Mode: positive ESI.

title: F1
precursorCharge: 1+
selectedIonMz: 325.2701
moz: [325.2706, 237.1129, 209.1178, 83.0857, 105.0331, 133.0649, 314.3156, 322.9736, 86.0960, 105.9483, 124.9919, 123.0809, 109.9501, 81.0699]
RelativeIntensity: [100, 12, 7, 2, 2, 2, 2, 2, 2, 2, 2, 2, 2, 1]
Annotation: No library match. No formula scored well. By mass alone: 123.0809 C8H11O+, 86.0960 C5H12N+, 83.0857 C6H11+, 81.0699 C6H9+. Observed at 4.4 min.

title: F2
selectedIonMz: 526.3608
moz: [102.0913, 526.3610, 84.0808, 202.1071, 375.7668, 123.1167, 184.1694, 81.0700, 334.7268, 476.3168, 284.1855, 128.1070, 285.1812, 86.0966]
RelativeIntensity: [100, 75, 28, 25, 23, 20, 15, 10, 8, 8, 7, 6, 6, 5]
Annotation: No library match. No formula scored well. By mass alone: 128.1070 C7H14NO+, 123.1167 C9H15+, 102.0913 C5H12NO+, 86.0966 C5H12N+, 84.0808 C5H10N+, 81.0700 C6H9+. Observed at 2.9 min.

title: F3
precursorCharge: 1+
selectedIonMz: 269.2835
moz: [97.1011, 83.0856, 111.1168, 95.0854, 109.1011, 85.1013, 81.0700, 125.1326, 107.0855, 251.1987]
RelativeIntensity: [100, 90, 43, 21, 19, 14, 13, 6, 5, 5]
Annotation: Tentatively the lipid FOH 18:1 (C18H36O, [M+H]+). Confidence 0.51. Observed at 5.9 min.
Peak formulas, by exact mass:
- 81.0700 C6H9+
- 83.0856 C6H11+
- 85.1013 C6H13+
- 95.0854 C7H11+
- 97.1011 C7H13+
- 109.1011 C8H13+
- 111.1168 C8H15+
- 125.1326 C9H17+

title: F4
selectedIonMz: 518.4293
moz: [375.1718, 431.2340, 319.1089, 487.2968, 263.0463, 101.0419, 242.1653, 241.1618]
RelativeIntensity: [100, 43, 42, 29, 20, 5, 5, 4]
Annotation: Tentative composition C30H61O4S+. The selected precursor is its M+1 isotope peak. Observed at 6.3 min.

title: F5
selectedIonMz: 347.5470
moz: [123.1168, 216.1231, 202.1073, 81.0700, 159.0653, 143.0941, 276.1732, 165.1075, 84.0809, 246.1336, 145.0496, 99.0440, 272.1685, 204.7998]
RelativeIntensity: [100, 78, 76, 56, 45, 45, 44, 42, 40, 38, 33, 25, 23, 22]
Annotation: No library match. No formula scored well. By mass alone: 123.1168 C9H15+, 99.0440 C5H7O2+, 84.0809 C5H10N+, 81.0700 C6H9+. Observed at 3.0 min.

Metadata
Organism: Homo sapiens
Acquired on: Q Exactive
Extract: methanol-water (1:1)
Material: tooth powder
Clinical group: no disease reported
Method: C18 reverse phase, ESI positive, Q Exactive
Study: phase2 1000 teeth
